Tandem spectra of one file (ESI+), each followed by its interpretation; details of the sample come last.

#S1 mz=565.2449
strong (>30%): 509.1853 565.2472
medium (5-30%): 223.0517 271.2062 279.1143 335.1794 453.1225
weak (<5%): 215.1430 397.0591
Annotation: Losses from the precursor: C4H8 to 509.1853. Peaks explained: 509.1853 C25H35O7P2+, 453.1225 C21H27O7P2+, 271.2062 C19H27O+, 223.0517 C11H12O3P+. Best ion formula, uncertain: C29H43O7P2+. (p = 0.58). Retention time: 4.8 min.

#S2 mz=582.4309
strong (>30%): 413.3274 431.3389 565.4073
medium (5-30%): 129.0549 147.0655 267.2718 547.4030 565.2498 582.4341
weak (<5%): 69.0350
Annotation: Losses from the precursor: NH3 to 565.4073. Main product ions: 565.4073 C33H57O7+, 431.3389 C24H47O6+. Best ion formula, uncertain: C33H60NO7+. (p = 0.64). Retention time: 4.8 min.

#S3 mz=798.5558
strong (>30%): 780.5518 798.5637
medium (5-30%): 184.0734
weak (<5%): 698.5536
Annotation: Losses from the precursor: H2O to 780.5518. Main product ions: 780.5518 C44H79NO8P+, 184.0734 C5H15NO4P+. A weak lead: PC 36:4;O, C44H80NO9P, [M+H]+. (p = 0.59). Retention time: 4.8 min.

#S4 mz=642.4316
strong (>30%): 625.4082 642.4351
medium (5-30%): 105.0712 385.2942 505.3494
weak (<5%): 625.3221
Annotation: Losses from the precursor: NH3 to 625.4082. Fragment formulas: 625.4082 C38H57O7+, 105.0712 C8H9+. Best ion formula, uncertain: C38H60NO7+. (p = 0.51). Retention time: 5.0 min.
Structure candidates for C38H56O7 [M+NH4]+, most likely first: 0.10 CCCCCCCCCCCCCCCC(=O)OCC(O)C1OC(c2ccc(C)cc2)OC2COC(c3ccc(C)cc3)OC21 (in silico) | 0.90 none of these

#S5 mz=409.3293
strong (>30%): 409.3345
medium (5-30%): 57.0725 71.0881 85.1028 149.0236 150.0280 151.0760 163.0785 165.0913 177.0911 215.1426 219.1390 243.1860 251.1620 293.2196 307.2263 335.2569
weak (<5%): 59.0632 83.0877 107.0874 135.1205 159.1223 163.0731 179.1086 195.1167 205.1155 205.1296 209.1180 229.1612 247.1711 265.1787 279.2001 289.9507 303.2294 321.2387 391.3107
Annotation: Best ion formula, uncertain: C25H45O4+. A better scan would help confirm this. Retention time: 5.1 min.

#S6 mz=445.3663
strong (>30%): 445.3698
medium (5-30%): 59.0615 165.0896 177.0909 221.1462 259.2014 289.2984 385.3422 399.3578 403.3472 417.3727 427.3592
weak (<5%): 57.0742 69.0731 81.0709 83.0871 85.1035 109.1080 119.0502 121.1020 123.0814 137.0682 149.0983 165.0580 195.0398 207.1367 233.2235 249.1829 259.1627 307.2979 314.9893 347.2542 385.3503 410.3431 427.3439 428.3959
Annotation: Losses from the precursor: H2O to 427.3592, CO to 417.3727, C2H4O2 to 385.3503. Assigned ions: 427.3592 C29H47O2+, 417.3727 C28H49O2+, 177.0909 C11H13O2+. Best ion formula, uncertain: C29H49O3+. Retention time: 5.1 min.

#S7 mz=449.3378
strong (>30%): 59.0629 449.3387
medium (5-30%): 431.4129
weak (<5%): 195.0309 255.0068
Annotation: Best ion formula, uncertain: C29H46NaO2+. This ion alone may not settle the call. Retention time: 5.1 min.

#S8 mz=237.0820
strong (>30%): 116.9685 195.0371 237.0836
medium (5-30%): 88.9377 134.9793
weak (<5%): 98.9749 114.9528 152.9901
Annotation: Probably not a sample metabolite as such: calcium adduct ion, CaC8H21O3S+. (p = 0.93). Retention time: 5.1 min.

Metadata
Source: Homo sapiens
Study design: Fasted plasma from bipolar disorder patients and healthy controls was profiled by lipidomics after a 7-day diet journaling period. The aim is to find differences in lipid concentrations between bipolar and control subjects while correcting for diet, age, gender and medication.
Sample metadata: method: positive mode QTOF; clinical group: bipolar disorder (type I); material: fasted plasma
Study: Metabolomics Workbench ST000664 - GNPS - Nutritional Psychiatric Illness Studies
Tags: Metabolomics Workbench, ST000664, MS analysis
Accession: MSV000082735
